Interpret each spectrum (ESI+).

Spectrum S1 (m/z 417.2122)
#1 110.0685 : 178
#2 120.0794 : 258 "C8H10N+"
#3 127.0843 : 282 "C6H11N2O+"
#4 155.0747 : 270
#5 177.1046 : 175
#6 180.1151 : 227
#7 255.0311 : 181
#8 255.0653 : 417 "C15H11O4+"
#9 261.1362 : 203
#10 266.1231 : 199
#11 274.1618 : 469 "C13H24NO5+"
#12 302.1508 : 460 "C16H20N3O3+"
#13 399.2063 : 218
#14 417.2165 : 1000 "precursor"
Identity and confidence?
Ion C21H29N4O5+, likely [M+H]+ of C21H28N4O5; structure open. This scan alone may not settle the call. (p = 0.93). Observed at 2.5 min.
Possible structures for C21H28N4O5 [M+H]+ (probability): NCC(=O)N1CCCC1C(=O)NC(Cc1ccccc1)C(=O)N1CCCC1C(=O)O (in silico), p=14%; none of these, p=86%

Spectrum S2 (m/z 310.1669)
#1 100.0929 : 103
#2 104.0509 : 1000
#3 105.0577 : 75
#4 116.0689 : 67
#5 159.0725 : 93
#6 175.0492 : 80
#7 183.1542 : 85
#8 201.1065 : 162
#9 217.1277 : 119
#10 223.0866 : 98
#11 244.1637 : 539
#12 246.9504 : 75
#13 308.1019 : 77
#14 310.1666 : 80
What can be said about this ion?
Small ions: 116.0689 C5H10NO2+. Tentative formulas, best first: C13H28NO5S+ 0.08. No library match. Observed at 2.5 min.

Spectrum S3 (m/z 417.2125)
#1 147.1106 : 159 "C6H15N2O2+"
#2 155.0741 : 243
#3 159.0136 : 147
#4 200.0761 : 169
#5 203.1352 : 150
#6 209.0735 : 142
#7 233.0862 : 184 "C7H13N4O5+"
#8 244.1311 : 147 "C15H18NO2+"
#9 255.0644 : 424 "C15H11O4+"
#10 274.1532 : 213 "C15H20N3O2+"
#11 302.1494 : 1000 "C16H20N3O3+"
#12 306.0995 : 218
#13 307.0983 : 154
#14 417.2101 : 701 "precursor"
Identity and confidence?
Ion C21H29N4O5+, likely [M+H]+ of C21H28N4O5; structure open. This scan alone may not settle the call. (p = 0.93). Observed at 2.5 min.
Possible structures for C21H28N4O5 [M+H]+ (probability): NCC(=O)N1CCCC1C(=O)NC(Cc1ccccc1)C(=O)N1CCCC1C(=O)O (in silico), p=14%; none of these, p=86%

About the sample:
Organism: Staphylococcus aureus
Acquired on: maXis
Preparation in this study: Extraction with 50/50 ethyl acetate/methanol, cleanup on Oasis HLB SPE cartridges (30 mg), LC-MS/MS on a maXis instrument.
Clinical group: atopic dermatitis
Extract: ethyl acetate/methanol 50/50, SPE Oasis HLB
Material: bacterial isolate extract
Study: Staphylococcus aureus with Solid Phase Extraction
